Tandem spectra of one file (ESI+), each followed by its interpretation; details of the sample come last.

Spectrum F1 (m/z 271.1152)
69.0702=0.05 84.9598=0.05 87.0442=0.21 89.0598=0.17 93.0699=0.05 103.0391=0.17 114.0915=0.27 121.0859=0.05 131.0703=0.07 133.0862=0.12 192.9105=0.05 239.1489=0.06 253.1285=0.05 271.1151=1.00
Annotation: Ion C11H20NaO6+, likely [M+Na]+ of C11H20O6; structure open. This scan alone may not settle the call. Estimated probability 0.75. Observed at 59 s.
Peak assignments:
  271.1151 precursor
  133.0862 C6H13O3+
  131.0703 C6H11O3+
  103.0391 C4H7O3+
  93.0699 C7H9+
  89.0598 C4H9O2+
  87.0442 C4H7O2+
  69.0702 C5H9+

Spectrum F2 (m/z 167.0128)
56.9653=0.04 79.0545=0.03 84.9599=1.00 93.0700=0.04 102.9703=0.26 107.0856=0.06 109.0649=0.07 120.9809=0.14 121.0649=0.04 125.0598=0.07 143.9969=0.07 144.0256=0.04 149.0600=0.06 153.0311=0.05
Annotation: Probably not a sample metabolite as such: calcium adduct ion, CaC5H7N2O2+. Estimated probability 0.83. Observed at 53 s.

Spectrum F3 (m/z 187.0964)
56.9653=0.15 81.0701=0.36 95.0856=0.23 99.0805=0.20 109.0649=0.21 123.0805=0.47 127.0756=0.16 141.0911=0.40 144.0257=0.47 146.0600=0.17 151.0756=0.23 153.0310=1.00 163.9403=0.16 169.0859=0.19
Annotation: Ion C9H15O4+, likely [M+H]+ of C9H14O4; structure open. Estimated probability 0.96. Observed at 59 s.
Peak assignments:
  169.0859 C9H13O3+ loss of H2O
  151.0756 C9H11O2+ loss of 2 H2O
  141.0911 C8H13O2+ loss of CH2O2
  127.0756 C7H11O2+ loss of C2H4O2
  109.0649 C7H9O+ loss of C2H6O3
  99.0805 C6H11O+ loss of C3H4O3
  95.0856 C7H11+ loss of C2H4O4
  81.0701 C6H9+

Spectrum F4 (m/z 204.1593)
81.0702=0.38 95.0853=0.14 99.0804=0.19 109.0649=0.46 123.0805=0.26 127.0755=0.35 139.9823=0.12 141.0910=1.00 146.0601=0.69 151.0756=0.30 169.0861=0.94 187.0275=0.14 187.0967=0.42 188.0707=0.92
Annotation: Ion C10H22NO3+, likely [M+NH4]+ of C10H18O3; structure open. Some main peaks are unassigned, so the spectrum may be mixed. Observed at 57 s.

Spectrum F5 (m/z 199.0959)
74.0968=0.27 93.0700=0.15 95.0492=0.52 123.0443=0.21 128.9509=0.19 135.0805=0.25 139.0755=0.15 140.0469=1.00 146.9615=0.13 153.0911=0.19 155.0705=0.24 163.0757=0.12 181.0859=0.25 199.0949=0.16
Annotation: Ion C10H15O4+, likely [M+H]+ of C10H14O4; structure open. This scan alone may not settle the call. Estimated probability 0.84. Observed at 64 s.
Peak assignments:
  199.0949 precursor
  181.0859 C10H13O3+ loss of H2O
  163.0757 C10H11O2+ loss of 2 H2O
  155.0705 C8H11O3+ loss of C2H4O
  153.0911 C9H13O2+ loss of CH2O2
  140.0469 C7H8O3+•
  139.0755 C8H11O2+ loss of C2H4O2
  135.0805 C9H11O+ loss of CH2O2 + H2O
  123.0443 C7H7O2+ loss of C3H8O2
  95.0492 C6H7O+
  93.0700 C7H9+
Structure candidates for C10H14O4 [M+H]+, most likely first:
  1-(2-methyl-5-oxooxolan-2-yl)pentane-1,4-dione, CC(=O)CCC(=O)C1(C)CCC(=O)O1, p=0.18
  CC1C2OC3(C)CC(=O)C1CC3(O)O2, p=0.05
  decane-2,3,8,9-tetrone, CC(=O)C(=O)CCCCC(=O)C(C)=O, p=0.03
  2-(3-carboxy-2-hydroxypropyl)-3-methyl-2-cyclopentenone, CC1=C(CC(O)CC(=O)O)C(=O)CC1, p=0.03
  not listed, p=0.71

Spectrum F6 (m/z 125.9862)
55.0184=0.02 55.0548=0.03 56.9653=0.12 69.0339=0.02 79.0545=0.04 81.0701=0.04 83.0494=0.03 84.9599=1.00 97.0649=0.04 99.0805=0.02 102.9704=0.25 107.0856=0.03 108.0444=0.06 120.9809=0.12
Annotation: Probably not a sample metabolite as such: calcium adduct ion, CaC3H4NO2+. Estimated probability 0.65. Observed at 48 s.

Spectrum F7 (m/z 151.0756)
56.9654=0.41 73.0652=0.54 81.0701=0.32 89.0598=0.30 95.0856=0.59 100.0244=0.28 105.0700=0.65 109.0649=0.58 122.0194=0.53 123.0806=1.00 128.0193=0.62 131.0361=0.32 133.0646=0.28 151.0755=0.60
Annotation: Ion formula C9H11O2+; adduct and structure open. Observed at 50 s.

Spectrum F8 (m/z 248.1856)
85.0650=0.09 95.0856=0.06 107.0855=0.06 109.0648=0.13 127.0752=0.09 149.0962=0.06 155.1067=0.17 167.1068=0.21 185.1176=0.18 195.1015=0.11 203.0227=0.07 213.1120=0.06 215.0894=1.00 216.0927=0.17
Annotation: Ion C12H26NO4+, likely [M+NH4]+ of C12H22O4; structure open. Observed at 47 s.

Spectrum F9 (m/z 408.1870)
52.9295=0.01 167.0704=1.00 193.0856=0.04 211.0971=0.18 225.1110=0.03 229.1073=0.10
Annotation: [M+NH4]+ of C17H26O10; a weak lead is COc1cc(CC(O)CO)cc(OC)c1OC1OC(CO)C(O)C(O)C1O or something close to it. Estimated probability 0.52. Observed at 46 s.
Peak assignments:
  229.1073 C11H17O5+
  211.0971 C11H15O4+
  167.0704 C9H11O3+
Structure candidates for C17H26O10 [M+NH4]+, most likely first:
  COc1cc(CC(O)CO)cc(OC)c1OC1OC(CO)C(O)C(O)C1O, p=0.52
  Todatriol glucoside, COc1cc(CC(O)COC2OC(CO)C(O)C(O)C2O)cc(O)c1OC, p=0.10
  COc1cc(CC(O)COC2OC(CO)C(O)C(O)C2O)cc(OC)c1O, p=0.06
  not listed, p=0.32

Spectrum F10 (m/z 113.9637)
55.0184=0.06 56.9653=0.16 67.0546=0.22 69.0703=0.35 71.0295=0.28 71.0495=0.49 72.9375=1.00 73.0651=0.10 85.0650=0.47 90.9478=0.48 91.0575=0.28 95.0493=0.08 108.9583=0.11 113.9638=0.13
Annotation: No confident formula. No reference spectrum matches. Observed at 46 s.

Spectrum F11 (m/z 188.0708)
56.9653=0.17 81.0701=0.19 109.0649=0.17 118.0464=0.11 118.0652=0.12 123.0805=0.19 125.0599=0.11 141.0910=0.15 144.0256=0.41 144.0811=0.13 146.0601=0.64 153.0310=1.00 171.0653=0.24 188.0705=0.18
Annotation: Tentative composition C11H10NO2+. Observed at 60 s.

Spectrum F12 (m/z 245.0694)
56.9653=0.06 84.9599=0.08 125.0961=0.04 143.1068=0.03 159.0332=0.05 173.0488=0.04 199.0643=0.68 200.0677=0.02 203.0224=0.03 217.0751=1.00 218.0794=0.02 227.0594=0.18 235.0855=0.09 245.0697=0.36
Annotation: Likely metal adduct ion. Estimated probability 0.85. Observed at 60 s.

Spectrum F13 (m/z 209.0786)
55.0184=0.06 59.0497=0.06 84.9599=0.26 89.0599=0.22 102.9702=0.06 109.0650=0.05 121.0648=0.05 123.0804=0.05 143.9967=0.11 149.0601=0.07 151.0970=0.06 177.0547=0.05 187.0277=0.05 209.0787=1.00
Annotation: Ion formula C9H14NaO4+; adduct and structure open. This ion alone may not settle the call. Observed at 50 s.

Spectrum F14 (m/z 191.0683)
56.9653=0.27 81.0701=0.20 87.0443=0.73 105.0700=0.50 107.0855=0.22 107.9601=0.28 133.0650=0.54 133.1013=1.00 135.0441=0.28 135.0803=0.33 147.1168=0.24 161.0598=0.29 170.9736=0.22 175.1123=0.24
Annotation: Ion formula C9H12NaO3+; adduct and structure open. This ion alone may not settle the call. Estimated probability 0.92. Observed at 67 s.
Peak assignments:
  135.0441 C8H7O2+ loss of CH5NaO
  133.0650 C9H9O+ loss of H3NaO2
  107.0855 C8H11+ loss of CHNaO3
  105.0700 C8H9+ loss of CH3NaO3
  87.0443 C4H7O2+
  81.0701 C6H9+

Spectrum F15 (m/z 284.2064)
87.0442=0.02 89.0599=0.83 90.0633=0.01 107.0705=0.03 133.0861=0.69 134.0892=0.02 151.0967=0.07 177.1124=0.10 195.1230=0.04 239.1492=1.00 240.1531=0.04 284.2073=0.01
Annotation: [M+NH4]+ of C12H26O6; best candidate, uncertain: 3,6,9,12,15-Pentaoxaheptadecan-1-ol, CCOCCOCCOCCOCCOCCO. Class: Organooxygen compounds. Estimated probability 0.55. Observed at 51 s.
Peak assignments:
  284.2073 precursor
  239.1492 C10H23O6+ loss of C2H7N
  195.1230 C8H19O5+ loss of C4H11NO
  151.0967 C6H15O4+
  133.0861 C6H13O3+
  89.0599 C4H9O2+
Structure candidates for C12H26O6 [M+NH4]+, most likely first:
  3,6,9,12,15-Pentaoxaheptadecan-1-ol, CCOCCOCCOCCOCCOCCO, p=0.55
  not listed, p=0.45

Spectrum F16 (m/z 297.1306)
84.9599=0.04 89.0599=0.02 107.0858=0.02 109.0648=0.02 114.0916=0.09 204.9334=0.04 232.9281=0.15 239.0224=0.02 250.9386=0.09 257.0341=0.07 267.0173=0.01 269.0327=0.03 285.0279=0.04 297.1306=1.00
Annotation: Likely inorganic or metal-containing ion. This scan alone may not settle the call. Estimated probability 0.78. Observed at 64 s.

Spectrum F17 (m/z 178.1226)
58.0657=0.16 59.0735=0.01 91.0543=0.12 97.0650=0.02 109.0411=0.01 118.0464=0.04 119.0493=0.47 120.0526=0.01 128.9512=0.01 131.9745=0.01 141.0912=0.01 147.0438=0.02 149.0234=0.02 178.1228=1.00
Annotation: Ion C11H16NO+, likely [M+H]+ of C11H15NO; structure open. This scan alone may not settle the call. Estimated probability 0.89. Observed at 54 s.
Peak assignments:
  178.1228 precursor
  119.0493 C8H7O+ loss of C3H9N
  97.0650 C6H9O+ loss of C5H7N
  91.0543 C7H7+ loss of C4H9NO
  58.0657 C3H8N+

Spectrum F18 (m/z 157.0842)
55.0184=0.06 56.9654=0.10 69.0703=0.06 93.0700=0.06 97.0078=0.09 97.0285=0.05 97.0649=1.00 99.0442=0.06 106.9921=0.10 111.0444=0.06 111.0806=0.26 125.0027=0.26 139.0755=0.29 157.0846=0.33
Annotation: Tentative composition C6H14NaO3+. The call may need more than this one scan. Estimated probability 0.71. Observed at 48 s.
Peak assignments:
  157.0846 precursor
  97.0649 C6H9O+ loss of H5NaO2
  69.0703 C5H9+ loss of CH5NaO3
  55.0184 C3H3O+

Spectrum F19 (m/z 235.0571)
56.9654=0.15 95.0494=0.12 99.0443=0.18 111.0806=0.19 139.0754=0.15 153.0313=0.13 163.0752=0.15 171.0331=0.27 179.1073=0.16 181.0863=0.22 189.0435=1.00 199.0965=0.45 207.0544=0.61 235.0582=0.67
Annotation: Tentative composition C10H12NaO5+. This scan alone may not settle the call. Some main peaks are unassigned, so the spectrum may be mixed. Observed at 46 s.

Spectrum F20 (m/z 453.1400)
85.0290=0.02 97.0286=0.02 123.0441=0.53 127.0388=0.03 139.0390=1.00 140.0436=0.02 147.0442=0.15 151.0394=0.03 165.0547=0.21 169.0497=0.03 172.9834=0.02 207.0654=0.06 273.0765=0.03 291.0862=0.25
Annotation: [M+H]+ of C21H24O11; a weak lead is Catechin 7-O-glucopyranoside, OCC1OC(Oc2cc(O)c3c(c2)OC(c2ccc(O)c(O)c2)C(O)C3)C(O)C(O)C1O or something close to it. Class: Flavonoids. Estimated probability 0.50. Observed at 56 s.
Peak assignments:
  291.0862 C15H15O6+
  207.0654 C11H11O4+
  165.0547 C9H9O3+
  147.0442 C9H7O2+
  139.0390 C7H7O3+
  123.0441 C7H7O2+
Structure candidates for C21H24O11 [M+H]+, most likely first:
  Catechin 7-O-glucopyranoside, OCC1OC(Oc2cc(O)c3c(c2)OC(c2ccc(O)c(O)c2)C(O)C3)C(O)C(O)C1O, p=0.50
  Catechin-5-O-glucoside, OCC1OC(Oc2cc(O)cc3c2CC(O)C(c2ccc(O)c(O)c2)O3)C(O)C(O)C1O, p=0.17
  Catechin 4'-O-glucopyranoside, OCC1OC(Oc2ccc(C3Oc4cc(O)cc(O)c4CC3O)cc2O)C(O)C(O)C1O, p=0.07
  Catechin 3'-glucoside, OCC1OC(Oc2cc(C3Oc4cc(O)cc(O)c4CC3O)ccc2O)C(O)C(O)C1O, p=0.05
  not listed, p=0.21

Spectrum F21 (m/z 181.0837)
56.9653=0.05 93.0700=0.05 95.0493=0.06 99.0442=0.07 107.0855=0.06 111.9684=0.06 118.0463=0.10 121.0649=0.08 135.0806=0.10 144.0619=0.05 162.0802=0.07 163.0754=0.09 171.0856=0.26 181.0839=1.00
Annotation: Tentative composition C8H14NaO3+. The call may need more than this one scan. Observed at 57 s.

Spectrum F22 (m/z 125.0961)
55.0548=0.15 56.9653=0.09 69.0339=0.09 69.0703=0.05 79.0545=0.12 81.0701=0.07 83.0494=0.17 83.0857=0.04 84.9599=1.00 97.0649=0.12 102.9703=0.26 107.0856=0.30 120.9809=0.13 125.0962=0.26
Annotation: Tentative composition C8H13O+. May be an in-source fragment. Some main peaks are unassigned, so the spectrum may be mixed. Observed at 52 s.

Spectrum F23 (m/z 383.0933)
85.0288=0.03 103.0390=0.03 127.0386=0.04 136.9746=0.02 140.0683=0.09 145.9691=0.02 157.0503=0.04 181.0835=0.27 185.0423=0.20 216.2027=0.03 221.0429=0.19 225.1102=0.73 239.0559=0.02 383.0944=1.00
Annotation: Ion formula C15H20NaO10+; adduct and structure open. Observed at 63 s.

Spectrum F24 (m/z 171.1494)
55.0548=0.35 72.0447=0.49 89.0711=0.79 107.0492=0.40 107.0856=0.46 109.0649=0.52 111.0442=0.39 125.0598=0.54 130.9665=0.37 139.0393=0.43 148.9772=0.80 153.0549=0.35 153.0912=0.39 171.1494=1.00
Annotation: Tentative composition C9H19N2O+. This scan alone may not settle the call. Some main peaks are unassigned, so the spectrum may be mixed. Observed at 64 s.

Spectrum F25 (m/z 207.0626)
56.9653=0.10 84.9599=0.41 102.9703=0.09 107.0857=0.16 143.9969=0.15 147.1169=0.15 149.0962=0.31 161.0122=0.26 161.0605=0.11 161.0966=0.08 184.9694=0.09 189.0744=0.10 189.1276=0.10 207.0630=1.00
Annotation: Ion formula C9H12NaO4+; adduct and structure open. This ion alone may not settle the call. Observed at 61 s.

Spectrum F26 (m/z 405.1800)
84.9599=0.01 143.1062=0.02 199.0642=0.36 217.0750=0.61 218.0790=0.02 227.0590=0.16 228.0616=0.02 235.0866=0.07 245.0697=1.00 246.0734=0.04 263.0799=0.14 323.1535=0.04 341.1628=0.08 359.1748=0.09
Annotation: Formula candidates: C16H29N4O6S+ 0.30. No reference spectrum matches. Observed at 58 s.

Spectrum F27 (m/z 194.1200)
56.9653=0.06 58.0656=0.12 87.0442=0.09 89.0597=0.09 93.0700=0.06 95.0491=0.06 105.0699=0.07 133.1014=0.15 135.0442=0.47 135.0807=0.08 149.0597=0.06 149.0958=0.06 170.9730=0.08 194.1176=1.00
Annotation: Small ions: 89.0597 C4H9O2+, 58.0656 C3H8N+. Commonly read as 89.0597 (polyethylene glycol unit), though other structures fit. No confident formula. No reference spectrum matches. Observed at 66 s.

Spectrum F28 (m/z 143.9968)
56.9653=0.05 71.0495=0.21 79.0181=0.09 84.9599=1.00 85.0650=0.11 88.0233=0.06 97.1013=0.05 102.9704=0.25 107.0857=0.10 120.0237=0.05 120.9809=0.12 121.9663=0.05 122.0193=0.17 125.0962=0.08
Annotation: Probably not a sample metabolite as such: calcium adduct ion, CaC3H6NO3+. Estimated probability 0.54. Observed at 64 s.

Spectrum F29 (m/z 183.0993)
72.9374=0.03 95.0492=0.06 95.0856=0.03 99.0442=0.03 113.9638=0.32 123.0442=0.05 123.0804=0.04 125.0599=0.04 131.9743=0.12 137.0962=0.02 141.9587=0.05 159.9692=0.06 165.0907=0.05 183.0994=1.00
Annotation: Small ions: 125.0599 C7H9O2+, 123.0442 C7H7O2+. No confident formula. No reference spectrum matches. Observed at 52 s.

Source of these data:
Organism or sample type: Homo sapiens
MS platform: Q Exactive
Sample: extract: ethanol-water (9:1); method: C18 positive ESI, Q Exactive; clinical group: healthy; material: nasal cavity
Dataset: Amerindians UrbanizationGradient
Keywords: feces, urine, skin, urban
MassIVE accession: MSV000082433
